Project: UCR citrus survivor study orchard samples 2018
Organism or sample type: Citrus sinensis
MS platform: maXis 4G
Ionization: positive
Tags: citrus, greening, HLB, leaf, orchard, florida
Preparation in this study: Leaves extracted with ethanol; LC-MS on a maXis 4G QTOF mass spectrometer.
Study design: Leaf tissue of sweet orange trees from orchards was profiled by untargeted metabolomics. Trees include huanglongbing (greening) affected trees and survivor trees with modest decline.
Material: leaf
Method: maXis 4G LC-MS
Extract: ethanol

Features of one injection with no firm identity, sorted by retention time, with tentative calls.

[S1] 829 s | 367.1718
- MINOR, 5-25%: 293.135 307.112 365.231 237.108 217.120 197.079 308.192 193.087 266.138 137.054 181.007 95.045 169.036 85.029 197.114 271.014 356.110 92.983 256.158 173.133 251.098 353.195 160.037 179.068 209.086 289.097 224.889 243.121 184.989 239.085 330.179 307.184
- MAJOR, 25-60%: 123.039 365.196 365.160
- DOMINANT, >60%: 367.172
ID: Best ion formula, uncertain: C17H28NaO7+. This spectrum alone may not be enough to confirm it.

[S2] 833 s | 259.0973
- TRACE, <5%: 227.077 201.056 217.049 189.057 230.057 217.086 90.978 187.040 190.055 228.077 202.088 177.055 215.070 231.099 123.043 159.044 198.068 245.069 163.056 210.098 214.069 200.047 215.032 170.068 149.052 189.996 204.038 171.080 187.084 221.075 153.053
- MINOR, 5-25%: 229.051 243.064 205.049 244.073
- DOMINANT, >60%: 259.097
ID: Ion formula C15H15O4+; adduct and structure open.

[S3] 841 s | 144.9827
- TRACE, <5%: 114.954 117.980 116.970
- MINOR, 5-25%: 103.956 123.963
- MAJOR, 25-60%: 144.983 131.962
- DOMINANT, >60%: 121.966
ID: Likely inorganic or metal-containing ion.

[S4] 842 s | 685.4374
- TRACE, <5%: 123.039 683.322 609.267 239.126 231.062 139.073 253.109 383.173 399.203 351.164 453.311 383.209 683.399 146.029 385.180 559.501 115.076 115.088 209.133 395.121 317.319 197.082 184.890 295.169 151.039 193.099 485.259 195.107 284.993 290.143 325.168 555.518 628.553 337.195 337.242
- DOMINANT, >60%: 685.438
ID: Ion formula C42H63NaO4P+; adduct and structure open. This ion alone may not settle the call.

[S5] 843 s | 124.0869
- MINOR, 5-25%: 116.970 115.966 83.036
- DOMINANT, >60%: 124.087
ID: Best ion formula, uncertain: C6H10N3+.

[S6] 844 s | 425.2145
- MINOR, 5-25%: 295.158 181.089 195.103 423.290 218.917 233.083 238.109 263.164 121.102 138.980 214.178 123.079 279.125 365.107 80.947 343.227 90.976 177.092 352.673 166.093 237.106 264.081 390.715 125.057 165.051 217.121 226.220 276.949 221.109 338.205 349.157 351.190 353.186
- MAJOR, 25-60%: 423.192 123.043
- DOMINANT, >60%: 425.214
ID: Best ion formula, uncertain: C20H34NaO8+. This spectrum alone may not be enough to confirm it.

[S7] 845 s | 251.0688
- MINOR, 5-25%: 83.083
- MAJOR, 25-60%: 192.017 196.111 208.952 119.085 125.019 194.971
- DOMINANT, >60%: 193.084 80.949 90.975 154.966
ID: Best ion formula, uncertain: C14H12NaO3+. This ion alone may not settle the call.

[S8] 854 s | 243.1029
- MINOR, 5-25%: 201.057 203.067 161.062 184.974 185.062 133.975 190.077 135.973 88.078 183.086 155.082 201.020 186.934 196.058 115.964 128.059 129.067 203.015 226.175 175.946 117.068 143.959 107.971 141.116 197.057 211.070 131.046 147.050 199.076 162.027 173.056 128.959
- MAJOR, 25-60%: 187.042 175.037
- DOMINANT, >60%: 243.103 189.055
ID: Ion formula C15H15O3+; adduct and structure open. A better scan would help confirm this. Some main peaks are unassigned, so the spectrum may be mixed.
